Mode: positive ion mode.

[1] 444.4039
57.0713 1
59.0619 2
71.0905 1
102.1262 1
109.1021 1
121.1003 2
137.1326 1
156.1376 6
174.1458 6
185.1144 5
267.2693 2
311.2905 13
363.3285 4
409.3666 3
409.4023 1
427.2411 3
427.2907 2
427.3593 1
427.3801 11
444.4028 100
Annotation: Ion formula probably C26H54NO4+. A better scan would help confirm this. Observed at 273 s.

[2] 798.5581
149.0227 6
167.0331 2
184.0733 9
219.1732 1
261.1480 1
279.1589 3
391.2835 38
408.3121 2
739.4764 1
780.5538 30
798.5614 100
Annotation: Likely formula C44H80NO9P ([M+H]+, ion C44H81NO9P+). Class: Glycerophospholipids. Observed at 300 s.
Annotated peaks: 798.5614: precursor; 780.5538: C44H79NO8P+; 391.2835: C24H39O4+; 279.1589: C16H23O4+; 184.0733: C5H15NO4P+; 167.0331: C8H7O4+; 149.0227: C8H5O3+

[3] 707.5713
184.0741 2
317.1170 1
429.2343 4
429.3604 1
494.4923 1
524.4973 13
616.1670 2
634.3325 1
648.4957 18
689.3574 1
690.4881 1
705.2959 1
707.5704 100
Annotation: Mass differences fit C3H9N to 648.4957. Tentative formulas, best first: C38H80N2O7P+ (score 0.35, explains 65%). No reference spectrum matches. Observed at 321 s.

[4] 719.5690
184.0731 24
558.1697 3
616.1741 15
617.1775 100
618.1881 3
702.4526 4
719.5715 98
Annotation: Ion formula probably C39H80N2O7P+. Observed at 321 s.

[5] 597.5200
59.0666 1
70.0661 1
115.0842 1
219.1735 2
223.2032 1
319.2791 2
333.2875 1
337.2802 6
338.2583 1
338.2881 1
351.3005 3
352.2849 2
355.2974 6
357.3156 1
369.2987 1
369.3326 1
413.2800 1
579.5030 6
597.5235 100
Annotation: Likely formula C35H68N2O5 ([M+H]+, ion C35H69N2O5+). Observed at 323 s.

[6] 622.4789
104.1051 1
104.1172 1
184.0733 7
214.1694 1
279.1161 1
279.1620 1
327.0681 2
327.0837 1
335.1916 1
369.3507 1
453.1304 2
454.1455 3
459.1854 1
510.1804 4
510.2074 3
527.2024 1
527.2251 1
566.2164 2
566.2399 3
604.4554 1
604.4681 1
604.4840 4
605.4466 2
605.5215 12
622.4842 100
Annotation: Ion formula probably C33H69NO7P+. A better scan would help confirm this. Observed at 336 s.

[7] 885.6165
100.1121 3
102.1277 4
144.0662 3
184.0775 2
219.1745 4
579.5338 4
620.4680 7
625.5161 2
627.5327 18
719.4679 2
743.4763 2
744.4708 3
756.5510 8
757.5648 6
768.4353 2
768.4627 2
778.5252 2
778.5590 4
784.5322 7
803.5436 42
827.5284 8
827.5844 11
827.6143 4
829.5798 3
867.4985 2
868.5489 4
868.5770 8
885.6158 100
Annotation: By mass alone: 144.0662 C6H10NO3+, 102.1277 C6H16N+, 100.1121 C6H14N+. Formula: undetermined. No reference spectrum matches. Observed at 345 s.

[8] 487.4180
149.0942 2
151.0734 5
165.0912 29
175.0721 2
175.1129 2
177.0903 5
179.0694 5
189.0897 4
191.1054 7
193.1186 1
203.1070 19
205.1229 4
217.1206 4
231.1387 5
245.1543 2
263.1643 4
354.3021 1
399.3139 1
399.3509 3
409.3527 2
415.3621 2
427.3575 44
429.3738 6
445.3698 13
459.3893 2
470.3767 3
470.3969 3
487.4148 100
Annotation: Ion formula probably C32H55O3+. Class: Prenol lipids. Observed at 351 s.
Annotated peaks: 487.4148: precursor; 445.3698: C29H49O3+; 429.3738: C29H49O2+; 427.3575: C29H47O2+; 263.1643: C16H23O3+; 245.1543: C16H21O2+; 231.1387: C15H19O2+; 205.1229: C13H17O2+; 203.1070: C13H15O2+; 179.0694: C10H11O3+; 177.0903: C11H13O2+; 165.0912: C10H13O2+
Possible structures for C32H54O3 [M+H]+ (probability): 21% C=CCOCc1c(O)c(C)c(C)c2c1CCC(C)(CCCC(C)CCCC(C)CCCC(C)C)O2; 19% Cc1c(C)c2c(c(C)c1OCC1CO1)CCC(C)(CCCC(C)CCCC(C)CCCC(C)C)O2; 8% Cc1c(C)c2c(c(C)c1O)CC(CC1CO1)C(C)(CCCC(C)CCCC(C)CCCC(C)C)O2; 6% Cc1c(C)c2c(c(C)c1O)CC(OC1CC1)C(C)(CCCC(C)CCCC(C)CCCC(C)C)O2; 46% something else

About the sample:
Organism or sample type: Mus musculus
Study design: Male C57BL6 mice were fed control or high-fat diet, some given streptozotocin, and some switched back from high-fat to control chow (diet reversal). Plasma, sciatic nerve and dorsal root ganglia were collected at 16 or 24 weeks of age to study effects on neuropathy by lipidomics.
Sample metadata: strain: C57BL/6; material: plasma; treatment: high-fat diet plus streptozotocin; time: 24 weeks of age
Title: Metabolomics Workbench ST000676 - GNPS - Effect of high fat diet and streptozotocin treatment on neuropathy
